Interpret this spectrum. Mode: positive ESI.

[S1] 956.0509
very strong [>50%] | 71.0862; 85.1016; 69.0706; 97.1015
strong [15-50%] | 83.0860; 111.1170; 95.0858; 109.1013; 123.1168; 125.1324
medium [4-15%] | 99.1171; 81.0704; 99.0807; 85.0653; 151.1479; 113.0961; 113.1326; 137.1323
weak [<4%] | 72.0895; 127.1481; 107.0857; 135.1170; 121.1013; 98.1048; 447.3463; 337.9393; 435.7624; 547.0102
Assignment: Low-mass fragments fit 85.1016 C6H13+, 71.0862 C5H11+, 69.0706 C5H9+. Formula: undetermined. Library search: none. Observed at 22.4 min. CE 30.

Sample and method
Source: Cricetulus griseus
Mass spectrometer: Thermo Q Exactive Orbitrap
Extract: acidified chloroform/methanol (1:2)
Material: Golgi membrane from CHO cells
Run details: Golgi membrane sample; chromatography: Reversed phase; ACQUITY BEH C8 column (2.1 × 100 mm, 1.7 µm)
Data set: Analysis of short chain phosphatidylcholine (PC) on the Golgi membrane
Accession: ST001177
